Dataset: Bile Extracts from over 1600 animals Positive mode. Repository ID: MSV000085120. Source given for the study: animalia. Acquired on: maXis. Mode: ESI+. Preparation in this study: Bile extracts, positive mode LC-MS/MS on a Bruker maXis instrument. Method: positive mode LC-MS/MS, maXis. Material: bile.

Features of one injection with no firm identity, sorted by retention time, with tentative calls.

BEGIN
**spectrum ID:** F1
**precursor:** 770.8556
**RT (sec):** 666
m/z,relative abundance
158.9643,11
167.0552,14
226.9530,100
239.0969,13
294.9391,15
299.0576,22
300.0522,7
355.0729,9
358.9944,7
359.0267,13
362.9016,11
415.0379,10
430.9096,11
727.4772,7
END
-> Probably not a sample metabolite as such: salt cluster ion, C11H7O18F6Na10+. This scan alone may not settle the call. Estimated probability 0.76.

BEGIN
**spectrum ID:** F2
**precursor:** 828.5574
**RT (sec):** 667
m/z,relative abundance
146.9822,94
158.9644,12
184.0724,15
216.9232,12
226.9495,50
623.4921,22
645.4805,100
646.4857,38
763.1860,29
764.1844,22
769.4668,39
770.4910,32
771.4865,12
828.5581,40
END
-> Tentative composition C48H79NO8P+. This spectrum alone may not be enough to confirm it.

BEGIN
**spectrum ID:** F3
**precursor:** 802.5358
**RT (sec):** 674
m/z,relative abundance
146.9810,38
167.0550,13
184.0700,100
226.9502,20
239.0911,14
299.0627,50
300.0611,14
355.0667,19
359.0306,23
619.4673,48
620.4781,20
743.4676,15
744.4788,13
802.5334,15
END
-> Tentative composition C46H77NO8P+.

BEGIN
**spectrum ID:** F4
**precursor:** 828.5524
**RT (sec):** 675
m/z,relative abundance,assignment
146.9816,73,C2H5NaO4P+
184.0752,15,C12H10NO+
226.9504,24,
623.4493,9,
623.5065,21,
645.4854,100,
646.4850,27,
647.4827,7,
763.1800,15,
764.1761,9,
769.3682,6,
769.4836,35,
770.4791,14,C43H72NaO8P+•
828.5530,24,C46H80NNaO8P+ precursor
END
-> The ion is C46H80NNaO8P+. Likely class: Glycerophospholipids. This scan alone may not settle the call. Estimated probability 0.94.

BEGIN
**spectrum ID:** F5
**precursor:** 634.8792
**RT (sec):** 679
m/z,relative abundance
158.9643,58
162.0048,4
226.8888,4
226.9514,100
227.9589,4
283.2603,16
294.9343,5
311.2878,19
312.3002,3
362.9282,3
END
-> Likely inorganic or metal-containing ion. Estimated probability 0.80.

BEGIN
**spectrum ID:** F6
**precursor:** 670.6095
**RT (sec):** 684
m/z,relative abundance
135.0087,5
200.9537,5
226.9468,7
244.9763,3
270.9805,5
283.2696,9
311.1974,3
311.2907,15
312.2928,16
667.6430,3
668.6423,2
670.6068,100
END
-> Likely inorganic or metal-containing ion. This scan alone may not settle the call. Estimated probability 0.78.

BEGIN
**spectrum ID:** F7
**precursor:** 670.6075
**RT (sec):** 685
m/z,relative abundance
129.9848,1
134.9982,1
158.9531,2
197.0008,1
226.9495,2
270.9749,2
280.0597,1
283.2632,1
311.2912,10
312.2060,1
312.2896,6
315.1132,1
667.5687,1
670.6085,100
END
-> Likely inorganic or metal-containing ion. This scan alone may not settle the call. Estimated probability 0.78.

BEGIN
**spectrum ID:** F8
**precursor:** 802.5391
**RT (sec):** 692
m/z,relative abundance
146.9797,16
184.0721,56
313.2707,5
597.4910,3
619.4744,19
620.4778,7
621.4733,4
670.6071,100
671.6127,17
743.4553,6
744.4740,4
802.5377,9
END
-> Tentative composition C46H77NO8P+. Much of the strong signal is not assigned to this ion.

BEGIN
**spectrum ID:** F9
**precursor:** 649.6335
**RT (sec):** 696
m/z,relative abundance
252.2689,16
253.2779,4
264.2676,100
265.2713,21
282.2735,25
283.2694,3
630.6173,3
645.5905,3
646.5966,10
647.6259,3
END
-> Tentatively the lipid Cer 42:2;O2 (C42H81NO3, [M+H]+). What was isolated is the M+1 isotope of that ion. Estimated probability 0.53.

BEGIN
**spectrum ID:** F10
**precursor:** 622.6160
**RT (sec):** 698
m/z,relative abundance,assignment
252.2653,16,
253.2795,4,
264.2684,100,C18H34N+
265.2715,25,
266.2743,5,
267.9435,3,
282.2788,20,C18H36NO+
283.2946,3,
340.3179,4,
476.0102,5,
477.9945,5,
539.9946,6,
540.0242,8,
605.5803,3,
END
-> Tentatively the lipid Cer 40:1;O2 (C40H79NO3, [M+H]+). This scan alone may not settle the call. Estimated probability 0.70.

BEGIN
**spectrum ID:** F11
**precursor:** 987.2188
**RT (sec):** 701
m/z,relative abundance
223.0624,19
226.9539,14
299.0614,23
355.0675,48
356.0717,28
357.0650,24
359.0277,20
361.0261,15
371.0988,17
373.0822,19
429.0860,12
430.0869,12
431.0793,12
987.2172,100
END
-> Likely siloxane background ion. This scan alone may not settle the call. Estimated probability 0.93.

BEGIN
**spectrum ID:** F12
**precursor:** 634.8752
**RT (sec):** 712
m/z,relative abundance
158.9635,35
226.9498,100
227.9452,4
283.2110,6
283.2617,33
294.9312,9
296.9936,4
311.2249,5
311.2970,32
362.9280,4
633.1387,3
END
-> Likely inorganic or metal-containing ion. This scan alone may not settle the call. Estimated probability 0.78.

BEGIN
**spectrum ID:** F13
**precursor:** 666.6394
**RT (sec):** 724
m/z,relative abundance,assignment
107.9647,6,
158.9552,4,
200.9494,4,
226.9508,9,
264.2641,12,
278.2880,4,
283.2575,6,
283.2891,4,
300.2878,6,C18H38NO2+
309.2620,5,
309.2838,10,
311.2914,100,C20H39O2+
312.2958,17,
666.6396,17,C42H84NO4+ precursor
END
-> Tentative composition C42H84NO4+. This scan alone may not settle the call. Estimated probability 0.78.

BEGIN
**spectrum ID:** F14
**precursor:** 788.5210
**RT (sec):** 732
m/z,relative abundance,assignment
120.9655,37,
164.0082,100,C2H8NNaO4P+
184.0746,18,C12H10NO+
625.5178,26,
626.5217,15,
645.4839,35,
646.4849,16,
647.5022,78,
648.5029,35,
649.5120,15,
745.4780,34,C41H71NaO8P+ (C2H5N lost)
746.4771,13,C41H72NaO8P+•
786.5072,14,
788.5193,29,C43H76NNaO8P+ precursor
END
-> Tentative composition C43H76NNaO8P+. Likely class: Glycerophospholipids. Estimated probability 0.87.

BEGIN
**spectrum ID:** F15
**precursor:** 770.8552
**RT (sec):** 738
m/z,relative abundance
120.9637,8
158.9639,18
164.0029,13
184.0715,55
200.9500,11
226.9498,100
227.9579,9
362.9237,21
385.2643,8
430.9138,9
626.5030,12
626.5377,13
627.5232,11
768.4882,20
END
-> Probably not a sample metabolite as such: salt cluster ion, C11H7O18F6Na10+. This scan alone may not settle the call. Estimated probability 0.79.

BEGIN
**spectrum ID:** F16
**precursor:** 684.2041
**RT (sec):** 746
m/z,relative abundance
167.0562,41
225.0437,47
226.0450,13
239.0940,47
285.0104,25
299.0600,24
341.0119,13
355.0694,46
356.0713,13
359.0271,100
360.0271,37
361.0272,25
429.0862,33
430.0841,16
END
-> Likely siloxane background ion. Estimated probability 0.95.

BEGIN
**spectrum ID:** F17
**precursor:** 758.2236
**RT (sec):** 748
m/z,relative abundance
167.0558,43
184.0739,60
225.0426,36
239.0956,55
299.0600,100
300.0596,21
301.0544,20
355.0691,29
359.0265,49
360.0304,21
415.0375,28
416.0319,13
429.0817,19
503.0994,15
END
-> Likely siloxane background ion. Estimated probability 0.95.

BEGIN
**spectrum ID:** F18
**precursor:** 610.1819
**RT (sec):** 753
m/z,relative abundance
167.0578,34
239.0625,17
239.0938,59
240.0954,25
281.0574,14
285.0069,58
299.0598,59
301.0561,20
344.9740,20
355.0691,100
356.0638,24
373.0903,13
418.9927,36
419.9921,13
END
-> Likely siloxane background ion. This scan alone may not settle the call. Estimated probability 0.93.

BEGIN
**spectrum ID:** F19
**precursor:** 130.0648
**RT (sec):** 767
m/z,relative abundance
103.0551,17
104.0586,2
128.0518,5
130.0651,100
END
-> The ion is C9H8N+. This scan alone may not settle the call.

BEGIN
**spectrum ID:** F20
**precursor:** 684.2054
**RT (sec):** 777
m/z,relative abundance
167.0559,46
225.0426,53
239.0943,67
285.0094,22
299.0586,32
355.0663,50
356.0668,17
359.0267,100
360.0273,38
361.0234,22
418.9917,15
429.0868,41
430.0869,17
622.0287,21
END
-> Likely siloxane background ion. Estimated probability 0.95.

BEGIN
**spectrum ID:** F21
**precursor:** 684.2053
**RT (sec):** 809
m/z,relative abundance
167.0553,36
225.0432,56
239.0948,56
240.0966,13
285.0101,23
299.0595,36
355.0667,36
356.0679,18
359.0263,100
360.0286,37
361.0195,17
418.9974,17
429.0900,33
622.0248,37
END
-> Likely siloxane background ion. Estimated probability 0.95.

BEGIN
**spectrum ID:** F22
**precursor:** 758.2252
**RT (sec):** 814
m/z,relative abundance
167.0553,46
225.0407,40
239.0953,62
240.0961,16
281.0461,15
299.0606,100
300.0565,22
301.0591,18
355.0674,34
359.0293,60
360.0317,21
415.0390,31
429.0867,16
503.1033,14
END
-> Likely siloxane background ion. Estimated probability 0.95.
